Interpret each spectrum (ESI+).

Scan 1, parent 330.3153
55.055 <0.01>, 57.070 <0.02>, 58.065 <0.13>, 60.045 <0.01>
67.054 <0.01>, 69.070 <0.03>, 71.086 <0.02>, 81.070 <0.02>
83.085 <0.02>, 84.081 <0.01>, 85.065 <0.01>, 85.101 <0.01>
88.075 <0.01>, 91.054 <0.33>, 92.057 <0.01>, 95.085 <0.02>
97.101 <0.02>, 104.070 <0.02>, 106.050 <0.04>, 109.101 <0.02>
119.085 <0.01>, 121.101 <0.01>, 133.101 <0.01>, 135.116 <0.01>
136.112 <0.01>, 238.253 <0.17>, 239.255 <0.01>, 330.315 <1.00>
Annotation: [M]+ of C23H40N; a weak lead is benzyl-dimethyl-tetradec-1-enylazanium, CCCCCCCCCCCCC=C[N+](C)(C)Cc1ccccc1 or something close to it. (p = 0.55). Elutes at 402 s.
Assigned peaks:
57.070 C4H9+
58.065 C3H8N+
69.070 C5H9+
71.086 C5H11+
81.070 C6H9+
83.085 C6H11+
91.054 C7H7+
95.085 C7H11+
97.101 C7H13+
109.101 C8H13+
238.253 C16H32N+ (C7H8 lost)
330.315 precursor
Chance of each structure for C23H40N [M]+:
benzyl-dimethyl-tetradec-1-enylazanium, CCCCCCCCCCCCC=C[N+](C)(C)Cc1ccccc1 (0.55)
benzyl-dimethyl-tetradec-1-en-3-ylazanium, C=CC(CCCCCCCCCCC)[N+](C)(C)Cc1ccccc1 (0.04)
other (0.41)

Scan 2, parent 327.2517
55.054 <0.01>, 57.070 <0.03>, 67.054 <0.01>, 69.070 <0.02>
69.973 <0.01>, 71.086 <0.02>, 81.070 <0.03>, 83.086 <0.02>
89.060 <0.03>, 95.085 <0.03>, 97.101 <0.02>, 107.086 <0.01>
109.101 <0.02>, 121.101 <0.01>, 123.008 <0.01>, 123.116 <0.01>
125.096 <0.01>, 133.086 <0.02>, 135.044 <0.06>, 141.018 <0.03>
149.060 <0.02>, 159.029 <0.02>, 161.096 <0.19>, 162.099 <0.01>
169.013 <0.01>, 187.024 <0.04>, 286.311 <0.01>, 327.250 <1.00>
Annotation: Fragments with one fitting formula: 133.086 C6H13O3+, 125.096 C8H13O+, 123.116 C9H15+, 121.101 C9H13+, 109.101 C8H13+, 107.086 C8H11+, 97.101 C7H13+, 95.085 C7H11+, 89.060 C4H9O2+, 83.086 C6H11+, 81.070 C6H9+, 71.086 C5H11+, 69.070 C5H9+, 67.054 C5H7+, 57.070 C4H9+, 55.054 C4H7+. Possible markers: 89.060 (polyethylene glycol unit). Formula: undetermined. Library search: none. Elutes at 417 s.

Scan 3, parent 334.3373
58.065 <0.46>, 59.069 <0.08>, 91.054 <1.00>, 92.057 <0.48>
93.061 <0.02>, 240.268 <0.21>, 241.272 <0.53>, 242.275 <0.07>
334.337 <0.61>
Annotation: Fragments with one fitting formula: 91.054 C7H7+, 58.065 C3H8N+. Possible markers: 91.054 (benzyl or tropylium). Formula: undetermined. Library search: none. Elutes at 413 s.

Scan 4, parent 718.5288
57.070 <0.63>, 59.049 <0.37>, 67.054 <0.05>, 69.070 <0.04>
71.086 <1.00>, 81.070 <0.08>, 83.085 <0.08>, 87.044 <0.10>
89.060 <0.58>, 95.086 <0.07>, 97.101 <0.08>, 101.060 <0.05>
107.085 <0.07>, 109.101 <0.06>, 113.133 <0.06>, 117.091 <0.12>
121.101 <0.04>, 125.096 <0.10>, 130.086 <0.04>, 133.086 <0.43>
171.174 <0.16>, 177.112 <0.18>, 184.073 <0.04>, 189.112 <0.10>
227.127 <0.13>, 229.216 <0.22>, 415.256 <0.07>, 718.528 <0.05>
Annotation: Ion formula probably C35H76NO13+. (p = 0.56). Elutes at 405 s.
Assigned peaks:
57.070 C4H9+
59.049 C3H7O+
67.054 C5H7+
69.070 C5H9+
71.086 C5H11+
81.070 C6H9+
83.085 C6H11+
87.044 C4H7O2+
89.060 C4H9O2+
95.086 C7H11+
97.101 C7H13+
101.060 C5H9O2+
107.085 C8H11+
109.101 C8H13+
113.133 C8H17+
117.091 C6H13O2+
121.101 C9H13+
125.096 C8H13O+
133.086 C6H13O3+
171.174 C11H23O+
177.112 C8H17O4+
189.112 C9H17O4+
227.127 C12H19O4+
229.216 C14H29O2+
718.528 precursor
Chance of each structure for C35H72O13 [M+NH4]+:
CCCCCCCCOCC(C)OCC(C)OCC(C)OCCOCCOCCOCCOCCOCCOCCOCCOCCO (in silico) (0.21)
other (0.79)

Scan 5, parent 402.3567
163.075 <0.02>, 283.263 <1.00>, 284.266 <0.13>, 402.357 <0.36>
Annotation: [M]+ of C23H48NO4; probably 2-hexadecanoyloxyethyl-bis(2-hydroxyethyl)-methylazanium, CCCCCCCCCCCCCCCC(=O)OCC[N+](C)(CCO)CCO or a near isomer. (p = 0.70). Elutes at 407 s.
Assigned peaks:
283.263 C18H35O2+
402.357 precursor
Chance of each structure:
2-hexadecanoyloxyethyl-bis(2-hydroxyethyl)-methylazanium, CCCCCCCCCCCCCCCC(=O)OCC[N+](C)(CCO)CCO as [M]+ (0.70)
2-[2-[2-(methylamino)ethoxy]ethoxy]ethyl hexadecanoate, CCCCCCCCCCCCCCCC(=O)OCCOCCOCCNC as [M+H]+ (0.05)
other (0.25)

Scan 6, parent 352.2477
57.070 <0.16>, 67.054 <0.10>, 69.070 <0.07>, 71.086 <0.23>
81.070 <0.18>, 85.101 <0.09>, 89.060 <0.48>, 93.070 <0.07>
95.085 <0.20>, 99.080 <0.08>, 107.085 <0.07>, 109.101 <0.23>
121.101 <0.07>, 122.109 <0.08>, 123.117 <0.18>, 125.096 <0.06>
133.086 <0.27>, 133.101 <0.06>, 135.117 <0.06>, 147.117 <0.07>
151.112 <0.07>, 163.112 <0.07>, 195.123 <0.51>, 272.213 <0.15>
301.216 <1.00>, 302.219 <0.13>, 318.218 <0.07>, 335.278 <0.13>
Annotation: Ion formula probably C20H34NO4+. (p = 0.76). Elutes at 388 s.
Assigned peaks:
57.070 C4H9+
67.054 C5H7+
69.070 C5H9+
71.086 C5H11+
81.070 C6H9+
85.101 C6H13+
93.070 C7H9+
95.085 C7H11+
99.080 C6H11O+
107.085 C8H11+
109.101 C8H13+
121.101 C9H13+
123.117 C9H15+
125.096 C8H13O+
133.101 C10H13+
135.117 C10H15+
147.117 C11H15+
151.112 C10H15O+
163.112 C11H15O+
272.213 C19H28O+•
Chance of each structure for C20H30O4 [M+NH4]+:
CC(C)(OO)C1=CC2=CCC3C(C)(C(=O)O)CCCC3(C)C2CC1 (0.07)
9,13-Epidioxy-8(14)-abieten-18-oic acid, CC(C)C12C=C3CCC4C(C)(C(=O)O)CCCC4(C)C3(CC1)OO2 (0.06)
CC(C)C1=CC23CCC4C(C)(C(=O)O)CCCC4(C)C2CC1OO3 (0.04)
other (0.83)

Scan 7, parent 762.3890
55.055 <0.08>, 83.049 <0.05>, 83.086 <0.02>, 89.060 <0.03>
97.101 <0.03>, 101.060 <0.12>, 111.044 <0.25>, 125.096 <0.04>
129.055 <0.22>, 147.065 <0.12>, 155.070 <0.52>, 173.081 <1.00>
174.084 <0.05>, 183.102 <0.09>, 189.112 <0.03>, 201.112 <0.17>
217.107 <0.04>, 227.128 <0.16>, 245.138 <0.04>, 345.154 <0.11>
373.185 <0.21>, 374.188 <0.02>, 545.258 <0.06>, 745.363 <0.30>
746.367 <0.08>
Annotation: Precursor loses NH3 to 745.363. Fragments with one fitting formula: 173.081 C8H13O4+, 155.070 C8H11O3+, 147.065 C6H11O4+, 129.055 C6H9O3+, 111.044 C6H7O2+, 101.060 C5H9O2+, 55.055 C4H7+. Formula: undetermined. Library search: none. Elutes at 392 s.

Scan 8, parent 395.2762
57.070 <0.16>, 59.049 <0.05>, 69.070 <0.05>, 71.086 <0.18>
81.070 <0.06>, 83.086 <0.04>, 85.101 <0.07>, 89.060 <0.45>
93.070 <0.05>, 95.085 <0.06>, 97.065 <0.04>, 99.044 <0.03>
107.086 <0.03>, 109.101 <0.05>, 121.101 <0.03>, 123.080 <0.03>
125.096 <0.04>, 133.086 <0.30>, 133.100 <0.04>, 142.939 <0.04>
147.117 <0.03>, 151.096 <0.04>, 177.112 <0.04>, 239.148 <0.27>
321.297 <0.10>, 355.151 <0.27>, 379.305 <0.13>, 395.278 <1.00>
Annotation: Ion formula probably C21H40NaO5+. (p = 0.56). Elutes at 389 s.
Assigned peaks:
57.070 C4H9+
59.049 C3H7O+
69.070 C5H9+
71.086 C5H11+
81.070 C6H9+
83.086 C6H11+
85.101 C6H13+
93.070 C7H9+
95.085 C7H11+
97.065 C6H9O+
99.044 C5H7O2+
107.086 C8H11+
109.101 C8H13+
121.101 C9H13+
123.080 C8H11O+
125.096 C8H13O+
133.100 C10H13+
147.117 C11H15+
151.096 C6H15O4+
395.278 precursor

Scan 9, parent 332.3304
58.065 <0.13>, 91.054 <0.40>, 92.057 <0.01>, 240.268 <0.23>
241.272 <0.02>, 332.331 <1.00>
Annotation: [M]+ of C23H42N; probably Benzyl-dimethyl-tetradecylammonium, CCCCCCCCCCCCCC[N+](C)(C)Cc1ccccc1 or a near isomer. Likely class: Benzene and substituted derivatives. (p = 0.84). Elutes at 413 s.
Assigned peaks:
58.065 C3H8N+
91.054 C7H7+
240.268 C16H34N+ (C7H8 lost)
332.331 precursor
Chance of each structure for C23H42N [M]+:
Benzyl-dimethyl-tetradecylammonium, CCCCCCCCCCCCCC[N+](C)(C)Cc1ccccc1 (0.84)
other (0.16)

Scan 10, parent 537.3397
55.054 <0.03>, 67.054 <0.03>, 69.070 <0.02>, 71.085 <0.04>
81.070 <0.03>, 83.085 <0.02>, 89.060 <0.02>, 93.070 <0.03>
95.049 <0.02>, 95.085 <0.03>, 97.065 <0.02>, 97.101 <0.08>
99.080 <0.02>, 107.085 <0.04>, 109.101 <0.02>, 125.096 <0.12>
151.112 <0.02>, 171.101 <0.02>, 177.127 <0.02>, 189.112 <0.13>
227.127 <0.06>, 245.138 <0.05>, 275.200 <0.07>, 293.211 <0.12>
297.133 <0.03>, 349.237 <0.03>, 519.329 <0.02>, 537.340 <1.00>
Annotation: [M+Na]+ of C28H50O8, probably CC(C)(C)CC(C)(C)c1ccc(OCCOCCOCCOCCOCCOCCOCCO)cc1. Likely class: Benzene and substituted derivatives. Another ion of the same compound would help confirm this. (p = 0.72). Elutes at 401 s.
Assigned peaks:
55.054 C4H7+
67.054 C5H7+
69.070 C5H9+
71.085 C5H11+
81.070 C6H9+
83.085 C6H11+
93.070 C7H9+
95.049 C6H7O+
95.085 C7H11+
97.065 C6H9O+
97.101 C7H13+
99.080 C6H11O+
107.085 C8H11+
109.101 C8H13+
125.096 C8H13O+
151.112 C10H15O+
171.101 C9H15O3+
177.127 C12H17O+
189.112 C9H17O4+
227.127 C12H19O4+
245.138 C12H21O5+
275.200 C18H27O2+
293.211 C18H29O3+
297.133 C15H21O6+
349.237 C21H33O4+
519.329 C28H48NaO7+ (H2O lost)
537.340 precursor

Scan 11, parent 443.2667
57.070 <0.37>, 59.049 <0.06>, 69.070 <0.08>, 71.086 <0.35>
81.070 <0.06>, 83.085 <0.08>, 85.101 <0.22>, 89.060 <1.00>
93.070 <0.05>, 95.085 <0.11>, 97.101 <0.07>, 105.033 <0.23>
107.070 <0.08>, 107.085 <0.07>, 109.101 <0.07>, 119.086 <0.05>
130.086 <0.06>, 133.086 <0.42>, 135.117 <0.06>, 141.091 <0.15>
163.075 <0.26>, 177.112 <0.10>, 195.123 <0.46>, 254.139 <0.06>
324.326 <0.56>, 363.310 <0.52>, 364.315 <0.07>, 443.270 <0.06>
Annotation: [M+H]+ of C20H42O8S; a weak lead is CCCCCCCCCCCCOCCOCCOCCOCCOS(=O)(=O)O or something close to it. Likely class: Organic sulfuric acids and derivatives. (p = 0.50). Elutes at 408 s.
Assigned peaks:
57.070 C4H9+
59.049 C3H7O+
69.070 C5H9+
71.086 C5H11+
81.070 C6H9+
83.085 C6H11+
85.101 C6H13+
89.060 C4H9O2+
93.070 C7H9+
95.085 C7H11+
97.101 C7H13+
105.033 C7H5O+
107.070 C4H11O3+
107.085 C8H11+
109.101 C8H13+
119.086 C9H11+
133.086 C6H13O3+
135.117 C10H15+
141.091 C8H13O2+
163.075 C10H11O2+
177.112 C8H17O4+
195.123 C8H19O5+
363.310 C20H43O5+ (SO3 lost)
443.270 precursor
Chance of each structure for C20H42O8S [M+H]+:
CCCCCCCCCCCCOCCOCCOCCOCCOS(=O)(=O)O (0.50)
other (0.50)

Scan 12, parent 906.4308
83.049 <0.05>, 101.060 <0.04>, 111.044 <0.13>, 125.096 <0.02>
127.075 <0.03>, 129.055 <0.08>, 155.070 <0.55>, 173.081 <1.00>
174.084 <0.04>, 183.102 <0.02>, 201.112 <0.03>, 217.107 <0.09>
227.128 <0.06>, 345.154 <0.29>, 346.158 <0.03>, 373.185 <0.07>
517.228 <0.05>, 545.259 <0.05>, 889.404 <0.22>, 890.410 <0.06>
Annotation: Ion formula probably C42H68NO20+. (p = 0.57). Elutes at 394 s.
Assigned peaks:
83.049 C5H7O+
111.044 C6H7O2+
129.055 C6H9O3+
155.070 C8H11O3+
173.081 C8H13O4+
217.107 C10H17O5+
227.128 C12H19O4+
345.154 C16H25O8+
373.185 C18H29O8+
517.228 C24H37O12+
545.259 C26H41O12+
889.404 C42H65O20+ (NH3 lost)

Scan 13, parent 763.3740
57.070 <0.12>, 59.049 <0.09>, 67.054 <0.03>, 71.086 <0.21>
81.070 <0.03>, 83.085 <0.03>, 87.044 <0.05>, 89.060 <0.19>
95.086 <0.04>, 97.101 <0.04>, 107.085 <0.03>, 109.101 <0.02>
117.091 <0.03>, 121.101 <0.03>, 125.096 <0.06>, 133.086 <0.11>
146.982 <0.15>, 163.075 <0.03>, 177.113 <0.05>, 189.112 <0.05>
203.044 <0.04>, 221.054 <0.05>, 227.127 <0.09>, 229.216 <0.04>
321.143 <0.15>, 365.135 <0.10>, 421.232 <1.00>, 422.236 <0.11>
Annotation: Fragments with one fitting formula: 133.086 C6H13O3+, 125.096 C8H13O+, 89.060 C4H9O2+, 71.086 C5H11+, 59.049 C3H7O+, 57.070 C4H9+. Possible markers: 89.060 (polyethylene glycol unit). Formula: undetermined. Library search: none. Elutes at 406 s.

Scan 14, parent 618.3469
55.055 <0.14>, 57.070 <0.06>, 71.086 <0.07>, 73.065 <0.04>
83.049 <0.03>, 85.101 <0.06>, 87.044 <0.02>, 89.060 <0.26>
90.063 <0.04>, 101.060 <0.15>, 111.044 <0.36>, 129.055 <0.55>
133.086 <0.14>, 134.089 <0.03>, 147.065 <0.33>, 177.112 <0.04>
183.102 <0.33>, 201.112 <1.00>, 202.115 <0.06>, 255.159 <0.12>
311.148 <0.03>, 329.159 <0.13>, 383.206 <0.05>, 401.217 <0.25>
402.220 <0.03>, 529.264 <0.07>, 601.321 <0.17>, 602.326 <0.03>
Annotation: [M+NH4]+ of C30H48O12, probably (AA-BD)3 cyclic, O=C1CCCCC(=O)OCCCCOC(=O)CCCCC(=O)OCCCCOC(=O)CCCCC(=O)OCCCCO1. Likely class: Carboxylic acids and derivatives. (p = 0.79). Elutes at 390 s.
Assigned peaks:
55.055 C4H7+
57.070 C4H9+
71.086 C5H11+
85.101 C6H13+
89.060 C4H9O2+
101.060 C5H9O2+
111.044 C6H7O2+
129.055 C6H9O3+
133.086 C6H13O3+
147.065 C6H11O4+
177.112 C8H17O4+
183.102 C10H15O3+
201.112 C10H17O4+
255.159 C14H23O4+
329.159 C16H25O7+
383.206 C20H31O7+
401.217 C20H33O8+
529.264 C26H41O11+ (C4H11NO lost)
601.321 C30H49O12+ (NH3 lost)
Chance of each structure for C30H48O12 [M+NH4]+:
(AA-BD)3 cyclic, O=C1CCCCC(=O)OCCCCOC(=O)CCCCC(=O)OCCCCOC(=O)CCCCC(=O)OCCCCO1 (0.79)
other (0.21)

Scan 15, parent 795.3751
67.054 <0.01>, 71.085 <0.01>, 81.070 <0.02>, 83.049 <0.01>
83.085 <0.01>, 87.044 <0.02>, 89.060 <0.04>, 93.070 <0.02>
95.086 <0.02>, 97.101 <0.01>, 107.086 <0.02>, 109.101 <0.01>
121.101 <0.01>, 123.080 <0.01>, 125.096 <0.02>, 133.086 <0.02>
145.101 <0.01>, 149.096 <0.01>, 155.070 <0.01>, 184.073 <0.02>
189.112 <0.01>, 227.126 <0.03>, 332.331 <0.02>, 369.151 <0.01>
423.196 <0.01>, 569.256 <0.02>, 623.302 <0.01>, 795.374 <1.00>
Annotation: Fragments with one fitting formula: 145.101 C11H13+, 133.086 C6H13O3+, 125.096 C8H13O+, 123.080 C8H11O+, 121.101 C9H13+, 109.101 C8H13+, 107.086 C8H11+, 97.101 C7H13+, 95.086 C7H11+, 93.070 C7H9+, 89.060 C4H9O2+, 87.044 C4H7O2+, 83.085 C6H11+, 83.049 C5H7O+, 81.070 C6H9+, 71.085 C5H11+, 67.054 C5H7+. Possible markers: 133.086 (polyethylene glycol unit), 89.060 (polyethylene glycol unit). Formula: undetermined. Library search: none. Elutes at 411 s.

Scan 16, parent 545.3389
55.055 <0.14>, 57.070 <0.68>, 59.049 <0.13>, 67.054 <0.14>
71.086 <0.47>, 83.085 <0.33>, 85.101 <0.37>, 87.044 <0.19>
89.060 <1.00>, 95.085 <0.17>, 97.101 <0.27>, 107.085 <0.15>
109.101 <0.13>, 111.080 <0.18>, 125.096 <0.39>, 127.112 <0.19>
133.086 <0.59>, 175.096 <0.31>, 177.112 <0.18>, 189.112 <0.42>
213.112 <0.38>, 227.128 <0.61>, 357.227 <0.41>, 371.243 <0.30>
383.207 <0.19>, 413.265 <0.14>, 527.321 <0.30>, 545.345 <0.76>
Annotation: Fragments with one fitting formula: 133.086 C6H13O3+, 127.112 C8H15O+, 125.096 C8H13O+, 111.080 C7H11O+, 109.101 C8H13+, 107.085 C8H11+, 97.101 C7H13+, 95.085 C7H11+, 89.060 C4H9O2+, 87.044 C4H7O2+, 85.101 C6H13+, 83.085 C6H11+, 71.086 C5H11+, 67.054 C5H7+, 59.049 C3H7O+, 57.070 C4H9+, 55.055 C4H7+. Possible markers: 133.086 (polyethylene glycol unit), 89.060 (polyethylene glycol unit). Formula: undetermined. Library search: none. Elutes at 405 s.

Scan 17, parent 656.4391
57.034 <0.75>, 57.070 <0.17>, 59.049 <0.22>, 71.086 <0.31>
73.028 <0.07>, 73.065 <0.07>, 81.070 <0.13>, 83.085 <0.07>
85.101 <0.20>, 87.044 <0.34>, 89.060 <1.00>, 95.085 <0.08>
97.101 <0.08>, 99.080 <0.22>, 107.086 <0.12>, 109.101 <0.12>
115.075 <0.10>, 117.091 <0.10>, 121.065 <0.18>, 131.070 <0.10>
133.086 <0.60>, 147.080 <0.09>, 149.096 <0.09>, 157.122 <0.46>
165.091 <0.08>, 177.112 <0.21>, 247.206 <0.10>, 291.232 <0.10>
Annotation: Fragments with one fitting formula: 157.122 C9H17O2+, 149.096 C10H13O+, 133.086 C6H13O3+, 131.070 C6H11O3+, 121.065 C8H9O+, 117.091 C6H13O2+, 115.075 C6H11O2+, 109.101 C8H13+, 107.086 C8H11+, 99.080 C6H11O+, 97.101 C7H13+, 95.085 C7H11+, 89.060 C4H9O2+, 87.044 C4H7O2+, 85.101 C6H13+, 83.085 C6H11+, 81.070 C6H9+, 73.065 C4H9O+, 73.028 C3H5O2+, 71.086 C5H11+, 59.049 C3H7O+, 57.070 C4H9+, 57.034 C3H5O+. Possible markers: 133.086 (polyethylene glycol unit), 89.060 (polyethylene glycol unit). Formula: undetermined. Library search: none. Elutes at 415 s.

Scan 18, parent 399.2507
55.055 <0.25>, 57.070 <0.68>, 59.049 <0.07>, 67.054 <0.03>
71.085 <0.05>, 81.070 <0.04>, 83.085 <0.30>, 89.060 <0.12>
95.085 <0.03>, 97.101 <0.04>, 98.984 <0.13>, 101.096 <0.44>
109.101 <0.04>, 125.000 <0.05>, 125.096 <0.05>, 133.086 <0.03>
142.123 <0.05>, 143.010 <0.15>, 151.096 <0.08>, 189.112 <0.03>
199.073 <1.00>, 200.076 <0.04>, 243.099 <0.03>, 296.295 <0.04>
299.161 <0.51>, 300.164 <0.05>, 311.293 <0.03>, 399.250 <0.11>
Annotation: [M+H]+ of C18H39O7P, probably Tri(butoxyethyl)phosphate, CCCCOCCOP(=O)(OCCOCCCC)OCCOCCCC. Likely class: Organic phosphoric acids and derivatives. (p = 0.79). Elutes at 404 s.
Assigned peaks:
55.055 C4H7+
57.070 C4H9+
59.049 C3H7O+
71.085 C5H11+
83.085 C6H11+
89.060 C4H9O2+
98.984 H4O4P+
101.096 C6H13O+
109.101 C8H13+
125.000 C2H6O4P+
125.096 C8H13O+
143.010 C2H8O5P+
151.096 C6H15O4+
199.073 C6H16O5P+
299.161 C12H28O6P+
399.250 precursor
Chance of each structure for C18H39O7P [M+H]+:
Tri(butoxyethyl)phosphate, CCCCOCCOP(=O)(OCCOCCCC)OCCOCCCC (0.79)
other (0.21)

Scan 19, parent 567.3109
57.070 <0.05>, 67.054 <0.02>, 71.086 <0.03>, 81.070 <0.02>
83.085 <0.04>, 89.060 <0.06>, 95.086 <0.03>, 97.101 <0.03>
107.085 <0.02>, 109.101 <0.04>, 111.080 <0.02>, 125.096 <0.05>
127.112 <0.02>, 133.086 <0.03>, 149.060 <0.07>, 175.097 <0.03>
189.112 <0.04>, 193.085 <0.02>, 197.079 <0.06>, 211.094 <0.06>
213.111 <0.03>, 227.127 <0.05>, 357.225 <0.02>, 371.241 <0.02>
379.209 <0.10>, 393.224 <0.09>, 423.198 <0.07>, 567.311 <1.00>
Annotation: Ion formula probably C28H48NaO10+. Elutes at 408 s.
Assigned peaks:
57.070 C4H9+
67.054 C5H7+
71.086 C5H11+
81.070 C6H9+
83.085 C6H11+
89.060 C4H9O2+
95.086 C7H11+
97.101 C7H13+
107.085 C8H11+
109.101 C8H13+
111.080 C7H11O+
125.096 C8H13O+
127.112 C8H15O+
133.086 C6H13O3+
149.060 C9H9O2+
175.097 C8H15O4+
189.112 C9H17O4+
193.085 C11H13O3+
197.079 C8H14NaO4+
211.094 C9H16NaO4+
213.111 C11H17O4+
227.127 C12H19O4+
357.225 C17H34NaO6+
371.241 C18H36NaO6+
379.209 C19H32NaO6+
393.224 C20H34NaO6+
423.198 C20H32NaO8+
567.311 precursor

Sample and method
Source given for the study: built environment
Instrument: Q Exactive
Setting: office building
Method: C18 positive ESI Q Exactive Plus
Material: plastic surface swab
Extract: 50% ethanol
Surface location: cafe counter
Study: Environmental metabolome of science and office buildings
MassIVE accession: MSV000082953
